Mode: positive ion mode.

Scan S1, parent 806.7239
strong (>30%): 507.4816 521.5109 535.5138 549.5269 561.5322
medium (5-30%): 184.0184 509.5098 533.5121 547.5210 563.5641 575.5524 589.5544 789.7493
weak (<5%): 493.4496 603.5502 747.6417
Composition C50H96NO6+; not identified further. This scan alone may not settle the call. It comes off at 65.2 min.

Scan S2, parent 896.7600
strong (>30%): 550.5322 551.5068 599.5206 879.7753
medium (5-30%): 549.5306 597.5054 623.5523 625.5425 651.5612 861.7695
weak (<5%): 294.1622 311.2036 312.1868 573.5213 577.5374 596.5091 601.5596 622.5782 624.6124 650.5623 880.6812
Ion formula probably C57H100NO6+. What was isolated is the M+2 isotope of that ion. It comes off at 65.2 min.

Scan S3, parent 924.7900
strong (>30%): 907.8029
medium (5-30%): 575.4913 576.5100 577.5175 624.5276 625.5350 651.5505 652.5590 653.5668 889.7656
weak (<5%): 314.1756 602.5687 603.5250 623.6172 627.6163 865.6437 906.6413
Composition C59H104NO6+; not identified further. What was isolated is the M+2 isotope of that ion. It comes off at 65.9 min.

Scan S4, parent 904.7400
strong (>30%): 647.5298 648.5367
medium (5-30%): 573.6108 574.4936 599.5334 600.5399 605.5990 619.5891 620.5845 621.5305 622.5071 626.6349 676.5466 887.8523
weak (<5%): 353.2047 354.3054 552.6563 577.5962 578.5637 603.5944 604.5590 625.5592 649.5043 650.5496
Ion formula probably C57H100NaO6+. What was isolated is the M+1 isotope of that ion. It comes off at 67.5 min.

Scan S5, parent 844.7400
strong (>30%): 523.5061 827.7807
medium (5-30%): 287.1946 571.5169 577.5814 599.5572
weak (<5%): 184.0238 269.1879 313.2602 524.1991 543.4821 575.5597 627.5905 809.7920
Ion formula probably C53H98NO6+. It comes off at 66.0 min.
Assigned peaks: 523.5061 C34H67O3+

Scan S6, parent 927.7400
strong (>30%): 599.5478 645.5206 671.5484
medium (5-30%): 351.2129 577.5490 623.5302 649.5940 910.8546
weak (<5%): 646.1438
Composition C59H100NaO6+; not identified further. This scan alone may not settle the call. It comes off at 66.7 min.

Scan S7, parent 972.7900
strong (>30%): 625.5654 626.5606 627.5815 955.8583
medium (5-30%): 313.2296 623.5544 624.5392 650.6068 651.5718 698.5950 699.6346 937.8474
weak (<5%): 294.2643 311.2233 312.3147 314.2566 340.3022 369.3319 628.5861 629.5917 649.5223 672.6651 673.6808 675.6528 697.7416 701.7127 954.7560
Ion formula probably C63H104NO6+. What was isolated is the M+2 isotope of that ion. It comes off at 65.2 min.

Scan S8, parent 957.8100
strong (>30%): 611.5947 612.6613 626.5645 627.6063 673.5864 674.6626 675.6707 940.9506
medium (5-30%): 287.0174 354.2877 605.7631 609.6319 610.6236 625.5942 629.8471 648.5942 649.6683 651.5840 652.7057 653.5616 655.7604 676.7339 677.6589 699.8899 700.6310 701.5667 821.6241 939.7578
Ion C60H109O8+, likely [M+H]+ of C60H108O8; structure open. It comes off at 67.5 min.

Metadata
Sample origin: Homo sapiens
Acquired on: LTQ Orbitrap Velos
Preparation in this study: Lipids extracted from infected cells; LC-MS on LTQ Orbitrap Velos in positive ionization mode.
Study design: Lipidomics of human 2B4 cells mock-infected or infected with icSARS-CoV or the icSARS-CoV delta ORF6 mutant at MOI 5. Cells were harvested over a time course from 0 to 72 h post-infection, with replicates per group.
Strain: 2B4
Method: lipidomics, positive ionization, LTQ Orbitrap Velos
Treatment: icSARS-CoV delta ORF6 mutant infection
Time: 24 h post-infection
Dose: MOI 5
Material: cells
Study: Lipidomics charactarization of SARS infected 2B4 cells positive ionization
